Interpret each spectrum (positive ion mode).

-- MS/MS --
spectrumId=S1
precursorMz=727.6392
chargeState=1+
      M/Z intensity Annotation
 727.6388      1000 C49H84NaO2+ precursor
 361.3564        20
 361.3093       229 C22H42NaO2+
 304.1724        25
 198.0205        65
 161.1324        12 C12H17+
 147.1168        15 C11H15+
  95.0854        18  C7H11+
Assignment: Tentatively the lipid CE 22:2 (C49H84O2, [M+Na]+). This ion alone may not settle the call. (p = 0.89). Observed at 687 s. Collision energy 30.

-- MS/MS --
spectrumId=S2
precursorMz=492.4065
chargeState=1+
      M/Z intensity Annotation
 102.1281      1000 C6H16N+
  85.1015        76  C6H13+
Assignment: Best ion formula, uncertain: C30H54NO4+. (p = 0.69). Observed at 680 s. Collision energy 30.

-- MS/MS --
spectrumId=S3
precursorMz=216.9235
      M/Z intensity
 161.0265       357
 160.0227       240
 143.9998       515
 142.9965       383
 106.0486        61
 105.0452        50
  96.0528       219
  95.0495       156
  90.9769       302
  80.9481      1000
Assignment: Reads as salt cluster ion (C2O2ClF3Na3+). (p = 0.97) The spectrum may be mixed. Observed at 694 s. Collision energy 30.

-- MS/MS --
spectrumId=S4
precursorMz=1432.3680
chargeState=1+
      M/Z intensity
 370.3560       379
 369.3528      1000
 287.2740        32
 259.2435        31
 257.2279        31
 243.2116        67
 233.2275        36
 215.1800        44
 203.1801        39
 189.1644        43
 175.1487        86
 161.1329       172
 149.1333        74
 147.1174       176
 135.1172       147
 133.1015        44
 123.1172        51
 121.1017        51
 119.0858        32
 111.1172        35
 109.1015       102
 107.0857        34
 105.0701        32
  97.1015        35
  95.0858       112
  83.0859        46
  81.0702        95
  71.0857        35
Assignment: Small ions: 161.1329 C12H17+, 149.1333 C11H17+, 147.1174 C11H15+, 135.1172 C10H15+, 123.1172 C9H15+, 121.1017 C9H13+, 109.1015 C8H13+, 95.0858 C7H11+, 81.0702 C6H9+. No formula scored well. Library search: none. Observed at 708 s. Collision energy 30.

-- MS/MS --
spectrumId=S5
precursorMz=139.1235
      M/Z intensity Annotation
 139.1235      1000 C8H15N2+ precursor
 110.0842       121
  96.0684        17
  83.0607        57 C4H7N2+
Assignment: Ion formula C8H15N2+; adduct and structure open. (p = 1.00). Observed at 691 s. Collision energy 30.
Possible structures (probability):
- C4mim, CCCCn1cc[n+](C)c1 as [M]+, p=20%
- 5-butan-2-yl-2-methyl-1H-imidazole, CCC(C)c1cnc(C)[nH]1 as [M+H]+, p=9%
- 5-butan-2-yl-1-methylimidazole, CCC(C)c1cncn1C as [M+H]+, p=5%
- not listed, p=66%

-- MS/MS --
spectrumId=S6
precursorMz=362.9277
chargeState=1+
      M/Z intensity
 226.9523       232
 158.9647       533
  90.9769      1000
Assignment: Reads as inorganic or metal-containing ion. (p = 0.80). Observed at 699 s. Collision energy 30.

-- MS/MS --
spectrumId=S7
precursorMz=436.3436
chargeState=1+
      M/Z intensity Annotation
 201.7833        21
 167.0344       206 C8H7O4+
 149.0238      1000 C8H5O3+
 113.1328        22
  71.0858       153  C5H11+
Assignment: Likely formula C26H42O4 ([M+NH4]+, ion C26H46NO4+). Class: Benzene and substituted derivatives. (p = 0.93). Observed at 706 s. Collision energy 30.
Possible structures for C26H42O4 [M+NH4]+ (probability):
- Dinonyl phthalate, CCCCCCCCCOC(=O)c1ccccc1C(=O)OCCCCCCCCC, p=11%
- Octyl decyl phthalate, CCCCCCCCCCOC(=O)c1ccccc1C(=O)OCCCCCCCC, p=5%
- 1-O-heptyl 2-O-undecyl benzene-1,2-dicarboxylate, CCCCCCCCCCCOC(=O)c1ccccc1C(=O)OCCCCCCC, p=4%
- bis(2-ethylheptyl) benzene-1,2-dicarboxylate, CCCCCC(CC)COC(=O)c1ccccc1C(=O)OCC(CC)CCCCC, p=3%
- not listed, p=77%

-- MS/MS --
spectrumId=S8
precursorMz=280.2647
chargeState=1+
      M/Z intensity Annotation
 280.2655       931 C18H34NO+ precursor
 263.2393       682
 245.2276       694 C18H29+
 179.1800        87 C13H23+
 163.1489       121 C12H19+
 161.1328       132
 151.1480        91 C11H19+
 150.0271       933
 149.1330        99 C11H17+
 149.0240      1000
 147.1174       137 C11H15+
 137.1330       105 C10H17+
 135.1171       119 C10H15+
 133.1017       152 C10H13+
 123.1172       171  C9H15+
 121.1019       127  C9H13+
 114.0921       105 C6H12NO+
 109.1018       447  C8H13+
 107.0857        93  C8H11+
  98.9061        89
  97.1016       342  C7H13+
  97.0655        99  C6H9O+
  95.0859       704  C7H11+
  93.0703        97   C7H9+
  83.0859       347  C6H11+
  82.9450       105
  81.0703       597   C6H9+
  71.0861       104  C5H11+
Assignment: Ion formula C18H34NO+; adduct and structure open. Class: Fatty Acyls. (p = 0.97). Observed at 691 s. Collision energy 30.

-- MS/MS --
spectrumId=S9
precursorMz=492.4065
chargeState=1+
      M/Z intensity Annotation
 102.1281      1000 C6H16N+
  85.1015        64  C6H13+
Assignment: Best ion formula, uncertain: C30H54NO4+. (p = 0.69). Observed at 707 s. Collision energy 30.

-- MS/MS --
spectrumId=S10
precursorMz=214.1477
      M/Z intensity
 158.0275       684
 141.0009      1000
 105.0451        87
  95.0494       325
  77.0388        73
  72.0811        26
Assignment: No formula scored well. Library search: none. The spectrum may be mixed. Observed at 695 s. Collision energy 30.

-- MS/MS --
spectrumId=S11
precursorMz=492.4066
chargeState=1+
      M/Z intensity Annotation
 102.1281      1000 C6H16N+
  85.1015        70  C6H13+
Assignment: Best ion formula, uncertain: C30H54NO4+. (p = 0.69). Observed at 690 s. Collision energy 30.

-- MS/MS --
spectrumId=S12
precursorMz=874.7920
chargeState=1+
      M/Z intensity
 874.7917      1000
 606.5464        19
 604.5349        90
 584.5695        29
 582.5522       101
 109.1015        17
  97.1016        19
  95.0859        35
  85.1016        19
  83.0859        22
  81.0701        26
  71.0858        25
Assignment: Small ions: 109.1015 C8H13+, 97.1016 C7H13+, 95.0859 C7H11+, 85.1016 C6H13+, 83.0859 C6H11+, 81.0701 C6H9+, 71.0858 C5H11+. No formula scored well. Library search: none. Observed at 669 s. Collision energy 30.

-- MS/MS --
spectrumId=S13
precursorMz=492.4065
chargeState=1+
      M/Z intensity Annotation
 102.1281      1000 C6H16N+
  85.1014        71  C6H13+
Assignment: Best ion formula, uncertain: C30H54NO4+. (p = 0.69). Observed at 696 s. Collision energy 30.

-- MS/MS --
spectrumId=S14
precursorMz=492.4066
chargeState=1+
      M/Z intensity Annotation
 102.1281      1000 C6H16N+
  85.1014        74  C6H13+
Assignment: Best ion formula, uncertain: C30H54NO4+. (p = 0.69). Observed at 677 s. Collision energy 30.

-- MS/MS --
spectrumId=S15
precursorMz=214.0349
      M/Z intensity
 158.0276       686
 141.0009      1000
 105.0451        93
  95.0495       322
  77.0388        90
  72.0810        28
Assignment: No formula scored well. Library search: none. The spectrum may be mixed. Observed at 680 s. Collision energy 30.

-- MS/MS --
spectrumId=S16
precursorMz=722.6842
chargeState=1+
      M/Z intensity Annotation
 581.8664        44
 367.3370      1000 C27H43+
 353.1375        33
 285.2574        64
 264.1801        37
 257.2269        39
 229.1967        37
 215.1805        58 C16H23+
 203.1799        73 C15H23+
 189.1642        43 C14H21+
 175.1485       159 C13H19+
 161.1331       239 C12H17+
 159.1177        58 C12H15+
 149.1324       112 C11H17+
 147.1172       210 C11H15+
 146.8152        41
 135.1172       159 C10H15+
 133.1007        39
 123.1171        69  C9H15+
 121.1015        58  C9H13+
 109.1016       166  C8H13+
 107.0855        36
  95.0856       177  C7H11+
  81.0700        70   C6H9+
Assignment: Tentatively the lipid CE 22:2 (C49H84O2, [M+NH4]+). (p = 0.93). Observed at 688 s. Collision energy 30.

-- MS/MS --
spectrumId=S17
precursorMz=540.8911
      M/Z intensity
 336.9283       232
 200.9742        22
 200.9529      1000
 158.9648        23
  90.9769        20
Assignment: Reads as inorganic or metal-containing ion. (p = 0.80). Observed at 683 s. Collision energy 30.

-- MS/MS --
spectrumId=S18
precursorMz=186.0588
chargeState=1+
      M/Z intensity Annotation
 186.0588      1000 C8H12NO2S+ precursor
 168.0484        22 C8H10NOS+
 106.0655        62  C7H8N+
  93.0576        11 C6H7N+•
  84.9599         6
Assignment: Best ion formula, uncertain: C8H12NO2S+. The call may need more than this one scan. (p = 0.76). Observed at 684 s. Collision energy 30.

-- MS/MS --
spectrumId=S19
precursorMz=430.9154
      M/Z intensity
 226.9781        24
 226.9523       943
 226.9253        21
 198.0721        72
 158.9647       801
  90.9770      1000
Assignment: Reads as salt cluster ion (C6H6O12Na7+). (p = 0.84). Observed at 688 s. Collision energy 30.

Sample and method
Source: Homo sapiens
Acquired on: Thermo Q Exactive Plus Orbitrap
This injection: time: time point 7; method: CSH, positive mode; material: jejunum lumen supernatant; factor: Time point 7
Project: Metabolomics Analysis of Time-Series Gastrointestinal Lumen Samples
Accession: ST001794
